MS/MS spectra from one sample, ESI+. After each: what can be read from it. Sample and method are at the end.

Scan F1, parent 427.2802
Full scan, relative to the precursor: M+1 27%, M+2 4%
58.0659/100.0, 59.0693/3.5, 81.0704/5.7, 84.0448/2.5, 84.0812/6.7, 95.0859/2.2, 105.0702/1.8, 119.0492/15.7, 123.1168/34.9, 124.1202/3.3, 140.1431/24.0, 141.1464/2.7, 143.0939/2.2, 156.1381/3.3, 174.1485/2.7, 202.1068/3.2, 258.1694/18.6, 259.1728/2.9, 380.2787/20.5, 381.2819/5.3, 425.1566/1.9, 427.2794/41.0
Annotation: C22H39N2O6+; most likely C22H38N2O6 as [M+H]+. No structure assigned. Confidence 0.74. RT 79 s. Collision energy 30.

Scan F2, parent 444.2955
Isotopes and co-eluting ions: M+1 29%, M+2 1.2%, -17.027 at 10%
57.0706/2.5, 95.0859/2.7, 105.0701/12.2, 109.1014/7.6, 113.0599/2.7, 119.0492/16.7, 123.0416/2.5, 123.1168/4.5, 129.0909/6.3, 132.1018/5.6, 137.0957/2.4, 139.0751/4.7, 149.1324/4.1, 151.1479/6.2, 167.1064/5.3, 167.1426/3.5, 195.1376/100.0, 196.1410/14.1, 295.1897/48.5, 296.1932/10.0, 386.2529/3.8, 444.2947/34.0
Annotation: Tentative composition C23H42NO7+. The call may need more than this one scan. Confidence 0.78. RT 79 s. Collision energy 30.

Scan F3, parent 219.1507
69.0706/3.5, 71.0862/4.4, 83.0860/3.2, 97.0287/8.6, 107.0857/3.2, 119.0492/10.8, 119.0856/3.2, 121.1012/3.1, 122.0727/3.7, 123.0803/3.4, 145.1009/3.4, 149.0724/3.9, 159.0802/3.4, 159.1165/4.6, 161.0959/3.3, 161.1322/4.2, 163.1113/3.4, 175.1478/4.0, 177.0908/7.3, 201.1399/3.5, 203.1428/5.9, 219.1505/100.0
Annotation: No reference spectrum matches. No formula scored well. Mass differences fit H2O to 201.1399. Fragments with one fitting formula: 161.1322 C12H17+, 159.1165 C12H15+, 123.0803 C8H11O+, 71.0862 C5H11+, 69.0706 C5H9+. The spectrum may be mixed. RT 78 s. Collision energy 30.

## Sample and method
Source: Cricetulus griseus
MS platform: Thermo Q Exactive Orbitrap
Extract: acidified chloroform/methanol (1:2)
Material: Golgi membrane from CHO cells
Sample metadata: Golgi membrane sample; chromatography: Reversed phase; ACQUITY BEH C8 column (2.1 × 100 mm, 1.7 µm)
Project: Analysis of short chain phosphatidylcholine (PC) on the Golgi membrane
